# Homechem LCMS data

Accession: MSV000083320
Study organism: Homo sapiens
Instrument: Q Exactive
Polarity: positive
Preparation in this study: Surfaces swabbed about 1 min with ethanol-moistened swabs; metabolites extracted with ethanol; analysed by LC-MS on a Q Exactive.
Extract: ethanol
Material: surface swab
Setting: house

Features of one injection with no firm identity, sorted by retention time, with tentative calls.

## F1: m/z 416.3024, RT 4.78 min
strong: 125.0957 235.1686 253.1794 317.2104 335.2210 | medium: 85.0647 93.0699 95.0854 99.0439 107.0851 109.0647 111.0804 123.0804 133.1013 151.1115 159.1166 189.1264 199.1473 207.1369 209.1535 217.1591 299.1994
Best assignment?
Small ions: 159.1166 C12H15+, 151.1115 C10H15O+, 133.1013 C10H13+, 125.0957 C8H13O+, 123.0804 C8H11O+, 111.0804 C7H11O+, 109.0647 C7H9O+, 107.0851 C8H11+, 99.0439 C5H7O2+, 95.0854 C7H11+, 93.0699 C7H9+, 85.0647 C5H9O+.

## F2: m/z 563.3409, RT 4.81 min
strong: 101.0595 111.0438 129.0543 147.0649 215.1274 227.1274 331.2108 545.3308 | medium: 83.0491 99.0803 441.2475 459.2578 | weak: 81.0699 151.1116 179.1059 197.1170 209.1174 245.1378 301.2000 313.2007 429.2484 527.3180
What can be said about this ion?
C28H51O11+; most likely C28H50O11 as [M+H]+. No structure assigned. Estimated probability 0.89.
Peak assignments: 81.0699 C6H9+ | 83.0491 C5H7O+ | 99.0803 C6H11O+ | 101.0595 C5H9O2+ | 111.0438 C6H7O2+ | 129.0543 C6H9O3+ | 147.0649 C6H11O4+ | 179.1059 C11H15O2+ | 197.1170 C11H17O3+ | 215.1274 C11H19O4+ | 227.1274 C12H19O4+ | 245.1378 C12H21O5+ | 301.2000 C16H29O5+ | 313.2007 C17H29O5+ | 331.2108 C17H31O6+ | 429.2484 C22H37O8+ | 459.2578 C23H39O9+ | 545.3308 C28H49O10+

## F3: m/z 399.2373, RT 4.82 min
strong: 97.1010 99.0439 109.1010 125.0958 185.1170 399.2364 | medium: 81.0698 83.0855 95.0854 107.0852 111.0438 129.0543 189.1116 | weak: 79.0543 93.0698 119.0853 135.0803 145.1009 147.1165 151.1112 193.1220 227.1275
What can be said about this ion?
Composition C21H35O7+; not identified further. A better scan would help confirm this. Estimated probability 0.91.
Peak assignments: 79.0543 C6H7+ | 81.0698 C6H9+ | 83.0855 C6H11+ | 93.0698 C7H9+ | 95.0854 C7H11+ | 97.1010 C7H13+ | 99.0439 C5H7O2+ | 107.0852 C8H11+ | 109.1010 C8H13+ | 111.0438 C6H7O2+ | 119.0853 C9H11+ | 125.0958 C8H13O+ | 129.0543 C6H9O3+ | 135.0803 C9H11O+ | 145.1009 C11H13+ | 147.1165 C11H15+ | 151.1112 C10H15O+ | 185.1170 C10H17O3+ | 189.1116 C9H17O4+ | 193.1220 C12H17O2+ | 227.1275 C12H19O4+ | 399.2364 C21H35O7+ (precursor)

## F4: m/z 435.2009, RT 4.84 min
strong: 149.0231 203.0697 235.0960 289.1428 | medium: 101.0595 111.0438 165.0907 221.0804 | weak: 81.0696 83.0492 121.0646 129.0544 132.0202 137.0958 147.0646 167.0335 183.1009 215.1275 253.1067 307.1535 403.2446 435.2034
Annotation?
Tentative composition C23H31O8+. A better scan would help confirm this. Estimated probability 0.73.
Peak assignments: 83.0492 C5H7O+ | 101.0595 C5H9O2+ | 111.0438 C6H7O2+ | 129.0544 C6H9O3+ | 137.0958 C9H13O+ | 147.0646 C6H11O4+ | 149.0231 C8H5O3+ | 165.0907 C10H13O2+ | 167.0335 C8H7O4+ | 203.0697 C12H11O3+ | 215.1275 C11H19O4+ | 221.0804 C12H13O4+ | 235.0960 C13H15O4+ | 289.1428 C17H21O4+ | 435.2034 C23H31O8+ (precursor)

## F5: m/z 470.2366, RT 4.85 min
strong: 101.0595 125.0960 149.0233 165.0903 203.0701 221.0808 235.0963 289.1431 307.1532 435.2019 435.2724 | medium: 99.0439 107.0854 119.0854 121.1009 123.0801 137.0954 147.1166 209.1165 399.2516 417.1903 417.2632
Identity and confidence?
C23H36NO9+; most likely C23H32O9 as [M+NH4]+. No structure assigned. Estimated probability 0.79.
Peak assignments: 99.0439 C5H7O2+ | 101.0595 C5H9O2+ | 107.0854 C8H11+ | 119.0854 C9H11+ | 121.1009 C9H13+ | 123.0801 C8H11O+ | 125.0960 C8H13O+ | 137.0954 C9H13O+ | 147.1166 C11H15+ | 149.0233 C8H5O3+ | 165.0903 C10H13O2+ | 203.0701 C12H11O3+ | 209.1165 C12H17O3+ | 221.0808 C12H13O4+ | 235.0963 C13H15O4+ | 289.1431 C17H21O4+ | 307.1532 C17H23O5+ | 417.1903 C23H29O7+ | 435.2019 C23H31O8+

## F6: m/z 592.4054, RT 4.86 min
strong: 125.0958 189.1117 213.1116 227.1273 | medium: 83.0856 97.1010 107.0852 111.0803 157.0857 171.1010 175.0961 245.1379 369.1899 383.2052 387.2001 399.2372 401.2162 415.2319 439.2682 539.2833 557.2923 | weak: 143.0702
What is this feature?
Tentative composition C30H58NO10+. This ion alone may not settle the call. Estimated probability 0.54.
Peak assignments: 83.0856 C6H11+ | 97.1010 C7H13+ | 107.0852 C8H11+ | 111.0803 C7H11O+ | 125.0958 C8H13O+ | 143.0702 C7H11O3+ | 157.0857 C8H13O3+ | 171.1010 C9H15O3+ | 175.0961 C8H15O4+ | 189.1117 C9H17O4+ | 213.1116 C11H17O4+ | 227.1273 C12H19O4+ | 245.1379 C12H21O5+

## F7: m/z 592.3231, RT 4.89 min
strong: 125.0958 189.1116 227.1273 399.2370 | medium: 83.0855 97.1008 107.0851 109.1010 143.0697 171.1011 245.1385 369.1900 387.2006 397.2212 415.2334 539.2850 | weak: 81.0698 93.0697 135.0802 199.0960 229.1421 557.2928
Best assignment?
Candidate ion formulas, none certain: C28H51NO10P+ (score 0.72, explains 93%); C33H47NNaO7+ (score 0.09, explains 93%). Top candidate: [M+H]+ of C28H50NO10P. Under C28H51NO10P+: fragment formulas: 399.2370 C21H35O7+, 397.2212 C21H33O7+, 369.1900 C19H29O7+, 245.1385 C12H21O5+, 229.1421 C12H21O4+, 227.1273 C12H19O4+, 199.0960 C10H15O4+, 189.1116 C9H17O4+, 171.1011 C9H15O3+, 143.0697 C7H11O3+, 135.0802 C9H11O+, 125.0958 C8H13O+, 109.1010 C8H13+, 107.0851 C8H11+, 97.1008 C7H13+, 93.0697 C7H9+, 83.0855 C6H11+, 81.0698 C6H9+.

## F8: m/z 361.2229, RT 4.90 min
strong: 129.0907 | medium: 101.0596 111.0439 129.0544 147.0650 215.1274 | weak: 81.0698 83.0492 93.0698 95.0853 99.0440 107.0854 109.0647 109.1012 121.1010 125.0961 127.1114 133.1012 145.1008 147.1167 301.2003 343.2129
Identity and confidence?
Candidate ion formulas, none certain: C19H29N4O3+ (score 0.79, explains 88%). Top candidate: [M+H]+ of C19H28N4O3. Under C19H29N4O3+: assigned ions: 343.2129 C19H27N4O2+, 147.1167 C11H15+, 133.1012 C10H13+, 129.0907 C7H13O2+, 129.0544 C6H9O3+, 125.0961 C8H13O+, 121.1010 C9H13+, 111.0439 C6H7O2+, 109.1012 C8H13+, 109.0647 C7H9O+, 107.0854 C8H11+, 101.0596 C5H9O2+, 99.0440 C5H7O2+, 95.0853 C7H11+, 93.0698 C7H9+, 83.0492 C5H7O+, 81.0698 C6H9+.

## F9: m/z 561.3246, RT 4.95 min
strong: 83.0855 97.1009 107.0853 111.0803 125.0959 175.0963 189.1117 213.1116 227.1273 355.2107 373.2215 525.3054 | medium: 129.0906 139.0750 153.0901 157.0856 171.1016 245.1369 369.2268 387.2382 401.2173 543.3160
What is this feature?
Tentative composition C28H49O11+.
Peak assignments: 83.0855 C6H11+ | 97.1009 C7H13+ | 107.0853 C8H11+ | 111.0803 C7H11O+ | 125.0959 C8H13O+ | 129.0906 C7H13O2+ | 139.0750 C8H11O2+ | 153.0901 C9H13O2+ | 157.0856 C8H13O3+ | 171.1016 C9H15O3+ | 175.0963 C8H15O4+ | 189.1117 C9H17O4+ | 213.1116 C11H17O4+ | 227.1273 C12H19O4+ | 245.1369 C12H21O5+ | 355.2107 C19H31O6+ | 369.2268 C20H33O6+ | 373.2215 C19H33O7+ | 387.2382 C20H35O7+ | 401.2173 C20H33O8+ | 525.3054 C28H45O9+ | 543.3160 C28H47O10+

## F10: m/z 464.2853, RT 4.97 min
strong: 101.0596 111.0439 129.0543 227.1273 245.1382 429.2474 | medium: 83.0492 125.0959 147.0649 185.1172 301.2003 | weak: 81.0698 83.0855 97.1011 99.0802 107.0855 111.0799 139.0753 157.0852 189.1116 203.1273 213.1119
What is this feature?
Tentative composition C22H42NO9+. A better scan would help confirm this. Estimated probability 0.74.
Peak assignments: 81.0698 C6H9+ | 83.0492 C5H7O+ | 83.0855 C6H11+ | 97.1011 C7H13+ | 99.0802 C6H11O+ | 101.0596 C5H9O2+ | 107.0855 C8H11+ | 111.0439 C6H7O2+ | 111.0799 C7H11O+ | 125.0959 C8H13O+ | 129.0543 C6H9O3+ | 139.0753 C8H11O2+ | 147.0649 C6H11O4+ | 157.0852 C8H13O3+ | 185.1172 C10H17O3+ | 189.1116 C9H17O4+ | 203.1273 C10H19O4+ | 213.1119 C11H17O4+ | 227.1273 C12H19O4+ | 245.1382 C12H21O5+ | 301.2003 C16H29O5+ | 429.2474 C22H37O8+

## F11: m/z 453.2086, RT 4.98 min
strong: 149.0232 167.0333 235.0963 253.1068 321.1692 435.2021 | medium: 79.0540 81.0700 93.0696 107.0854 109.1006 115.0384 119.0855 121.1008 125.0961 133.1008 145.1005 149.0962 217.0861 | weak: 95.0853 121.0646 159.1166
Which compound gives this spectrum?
Small ions: 159.1166 C12H15+, 149.0962 C10H13O+, 145.1005 C11H13+, 133.1008 C10H13+, 125.0961 C8H13O+, 121.1008 C9H13+, 121.0646 C8H9O+, 119.0855 C9H11+, 115.0384 C5H7O3+, 109.1006 C8H13+, 107.0854 C8H11+, 95.0853 C7H11+, 93.0696 C7H9+, 81.0700 C6H9+, 79.0540 C6H7+. Candidate ion formulas, none certain: C21H34NaO9+ (score 0.28, explains 94%).

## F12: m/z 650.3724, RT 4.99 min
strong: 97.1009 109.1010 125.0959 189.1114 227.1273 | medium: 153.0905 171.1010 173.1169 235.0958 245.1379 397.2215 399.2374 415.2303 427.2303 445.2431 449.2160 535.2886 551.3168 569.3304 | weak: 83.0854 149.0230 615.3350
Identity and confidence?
Tentative composition C31H56NO13+.
Peak assignments: 83.0854 C6H11+ | 97.1009 C7H13+ | 109.1010 C8H13+ | 125.0959 C8H13O+ | 149.0230 C8H5O3+ | 153.0905 C9H13O2+ | 171.1010 C9H15O3+ | 173.1169 C9H17O3+ | 189.1114 C9H17O4+ | 227.1273 C12H19O4+ | 235.0958 C13H15O4+ | 245.1379 C12H21O5+ | 397.2215 C21H33O7+ | 399.2374 C21H35O7+ | 415.2303 C21H35O8+ | 427.2303 C22H35O8+ | 445.2431 C22H37O9+ | 535.2886 C29H43O9+ | 569.3304 C30H49O10+ | 615.3350 C31H51O12+

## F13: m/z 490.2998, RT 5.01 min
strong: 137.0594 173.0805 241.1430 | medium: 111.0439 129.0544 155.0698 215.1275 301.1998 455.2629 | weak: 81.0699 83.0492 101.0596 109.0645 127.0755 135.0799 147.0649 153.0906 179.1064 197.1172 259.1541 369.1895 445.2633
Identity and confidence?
Tentative composition C24H44NO9+. Estimated probability 0.51.
Peak assignments: 81.0699 C6H9+ | 83.0492 C5H7O+ | 101.0596 C5H9O2+ | 109.0645 C7H9O+ | 111.0439 C6H7O2+ | 129.0544 C6H9O3+ | 137.0594 C8H9O2+ | 147.0649 C6H11O4+ | 155.0698 C8H11O3+ | 173.0805 C8H13O4+ | 197.1172 C11H17O3+ | 215.1275 C11H19O4+ | 241.1430 C13H21O4+ | 259.1541 C13H23O5+ | 301.1998 C16H29O5+ | 455.2629 C24H39O8+

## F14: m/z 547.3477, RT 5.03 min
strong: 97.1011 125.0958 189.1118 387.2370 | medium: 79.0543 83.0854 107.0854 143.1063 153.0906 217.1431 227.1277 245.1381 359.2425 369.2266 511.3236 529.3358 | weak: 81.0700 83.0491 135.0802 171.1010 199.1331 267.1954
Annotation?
C28H51O10+; most likely C28H50O10 as [M+H]+. No structure assigned. Estimated probability 0.84.
Peak assignments: 79.0543 C6H7+ | 81.0700 C6H9+ | 83.0491 C5H7O+ | 83.0854 C6H11+ | 97.1011 C7H13+ | 107.0854 C8H11+ | 125.0958 C8H13O+ | 135.0802 C9H11O+ | 143.1063 C8H15O2+ | 153.0906 C9H13O2+ | 171.1010 C9H15O3+ | 189.1118 C9H17O4+ | 199.1331 C11H19O3+ | 217.1431 C11H21O4+ | 227.1277 C12H19O4+ | 245.1381 C12H21O5+ | 267.1954 C16H27O3+ | 359.2425 C19H35O6+ | 369.2266 C20H33O6+ | 387.2370 C20H35O7+ | 529.3358 C28H49O9+

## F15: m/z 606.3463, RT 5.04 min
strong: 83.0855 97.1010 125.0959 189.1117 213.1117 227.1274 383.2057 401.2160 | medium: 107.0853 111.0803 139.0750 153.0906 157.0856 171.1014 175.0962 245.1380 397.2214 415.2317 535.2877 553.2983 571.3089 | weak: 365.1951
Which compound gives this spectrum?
Tentative composition C29H52NO12+.
Peak assignments: 83.0855 C6H11+ | 97.1010 C7H13+ | 107.0853 C8H11+ | 111.0803 C7H11O+ | 125.0959 C8H13O+ | 139.0750 C8H11O2+ | 153.0906 C9H13O2+ | 157.0856 C8H13O3+ | 171.1014 C9H15O3+ | 175.0962 C8H15O4+ | 189.1117 C9H17O4+ | 213.1117 C11H17O4+ | 227.1274 C12H19O4+ | 245.1380 C12H21O5+ | 383.2057 C20H31O7+ | 397.2214 C21H33O7+ | 401.2160 C20H33O8+ | 415.2317 C21H35O8+ | 535.2877 C29H43O9+ | 553.2983 C29H45O10+ | 571.3089 C29H47O11+

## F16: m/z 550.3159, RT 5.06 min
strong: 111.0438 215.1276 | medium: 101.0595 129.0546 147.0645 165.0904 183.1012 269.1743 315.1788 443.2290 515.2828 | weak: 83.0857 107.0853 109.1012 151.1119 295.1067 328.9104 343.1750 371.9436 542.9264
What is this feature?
Candidate ion formulas, none certain: C33H44NO6+ (score 0.63, explains 78%). Under C33H44NO6+: main product ions: 315.1788 C16H27O6+, 269.1743 C15H25O4+, 215.1276 C11H19O4+, 183.1012 C10H15O3+, 165.0904 C10H13O2+, 151.1119 C10H15O+, 147.0645 C6H11O4+, 129.0546 C6H9O3+, 111.0438 C6H7O2+, 109.1012 C8H13+, 107.0853 C8H11+, 101.0595 C5H9O2+, 83.0857 C6H11+.

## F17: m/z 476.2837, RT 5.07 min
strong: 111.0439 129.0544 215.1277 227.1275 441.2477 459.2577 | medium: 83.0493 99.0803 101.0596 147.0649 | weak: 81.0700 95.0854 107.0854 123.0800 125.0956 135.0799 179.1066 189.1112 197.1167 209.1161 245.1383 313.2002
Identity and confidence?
Mass differences fit NH3 to 459.2577, H2O + NH3 to 441.2477. Candidate ion formulas, none certain: C23H42NO9+ (score 0.77, explains 100%). Top candidate: [M+NH4]+ of C23H38O9. Under C23H42NO9+: fragment formulas: 459.2577 C23H39O9+, 441.2477 C23H37O8+, 245.1383 C12H21O5+, 227.1275 C12H19O4+, 215.1277 C11H19O4+, 197.1167 C11H17O3+, 147.0649 C6H11O4+, 129.0544 C6H9O3+, 125.0956 C8H13O+, 123.0800 C8H11O+, 111.0439 C6H7O2+, 101.0596 C5H9O2+, 99.0803 C6H11O+, 83.0493 C5H7O+, 81.0700 C6H9+.

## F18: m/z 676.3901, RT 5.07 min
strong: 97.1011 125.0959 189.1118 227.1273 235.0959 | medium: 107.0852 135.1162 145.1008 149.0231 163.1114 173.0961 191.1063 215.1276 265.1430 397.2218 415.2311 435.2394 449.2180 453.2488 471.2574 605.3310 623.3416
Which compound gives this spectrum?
Small ions: 163.1114 C11H15O+, 145.1008 C11H13+, 135.1162 C10H15+, 125.0959 C8H13O+, 107.0852 C8H11+, 97.1011 C7H13+.

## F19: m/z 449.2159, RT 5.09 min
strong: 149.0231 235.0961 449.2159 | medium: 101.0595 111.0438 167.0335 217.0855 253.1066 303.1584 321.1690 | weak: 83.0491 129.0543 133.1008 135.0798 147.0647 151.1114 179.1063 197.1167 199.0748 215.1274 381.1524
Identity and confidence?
Tentative composition C24H33O8+. Estimated probability 0.83.
Peak assignments: 83.0491 C5H7O+ | 101.0595 C5H9O2+ | 111.0438 C6H7O2+ | 129.0543 C6H9O3+ | 149.0231 C8H5O3+ | 167.0335 C8H7O4+ | 179.1063 C11H15O2+ | 215.1274 C11H19O4+ | 217.0855 C13H13O3+ | 235.0961 C13H15O4+ | 253.1066 C13H17O5+ | 303.1584 C18H23O4+ | 321.1690 C18H25O5+ | 449.2159 C24H33O8+ (precursor)

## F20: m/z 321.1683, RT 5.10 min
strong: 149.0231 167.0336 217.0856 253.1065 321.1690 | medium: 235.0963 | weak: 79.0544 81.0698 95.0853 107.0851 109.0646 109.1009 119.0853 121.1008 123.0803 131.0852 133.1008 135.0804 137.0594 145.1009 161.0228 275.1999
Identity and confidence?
Tentative composition C18H25O5+. Estimated probability 0.89.
Peak assignments: 79.0544 C6H7+ | 109.0646 C7H9O+ | 137.0594 C8H9O2+ | 149.0231 C8H5O3+ | 167.0336 C8H7O4+ | 217.0856 C13H13O3+ | 235.0963 C13H15O4+ | 253.1065 C13H17O5+ | 321.1690 C18H25O5+ (precursor)

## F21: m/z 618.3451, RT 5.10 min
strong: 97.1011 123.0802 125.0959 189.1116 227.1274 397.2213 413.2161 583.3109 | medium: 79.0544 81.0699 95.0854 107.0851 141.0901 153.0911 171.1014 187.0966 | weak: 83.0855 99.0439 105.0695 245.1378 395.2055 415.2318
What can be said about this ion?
Tentative composition C30H52NO12+. This ion alone may not settle the call. Estimated probability 0.54.
Peak assignments: 79.0544 C6H7+ | 81.0699 C6H9+ | 83.0855 C6H11+ | 95.0854 C7H11+ | 97.1011 C7H13+ | 99.0439 C5H7O2+ | 105.0695 C8H9+ | 107.0851 C8H11+ | 123.0802 C8H11O+ | 125.0959 C8H13O+ | 141.0901 C8H13O2+ | 153.0911 C9H13O2+ | 171.1014 C9H15O3+ | 187.0966 C9H15O4+ | 189.1116 C9H17O4+ | 227.1274 C12H19O4+ | 245.1378 C12H21O5+ | 395.2055 C21H31O7+ | 397.2213 C21H33O7+ | 413.2161 C21H33O8+ | 415.2318 C21H35O8+ | 583.3109 C30H47O11+

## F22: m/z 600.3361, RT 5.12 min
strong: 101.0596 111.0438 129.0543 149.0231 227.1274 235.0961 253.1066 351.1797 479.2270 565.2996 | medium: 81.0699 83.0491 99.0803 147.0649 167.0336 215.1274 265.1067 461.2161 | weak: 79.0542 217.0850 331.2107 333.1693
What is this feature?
C30H50NO11+; most likely C30H46O11 as [M+NH4]+. No structure assigned. Likely class: Benzene and substituted derivatives. Estimated probability 0.78.
Peak assignments: 79.0542 C6H7+ | 81.0699 C6H9+ | 83.0491 C5H7O+ | 99.0803 C6H11O+ | 101.0596 C5H9O2+ | 111.0438 C6H7O2+ | 129.0543 C6H9O3+ | 147.0649 C6H11O4+ | 149.0231 C8H5O3+ | 167.0336 C8H7O4+ | 215.1274 C11H19O4+ | 217.0850 C13H13O3+ | 227.1274 C12H19O4+ | 235.0961 C13H15O4+ | 253.1066 C13H17O5+ | 265.1067 C14H17O5+ | 331.2107 C17H31O6+ | 333.1693 C19H25O5+ | 351.1797 C19H27O6+ | 565.2996 C30H45O10+
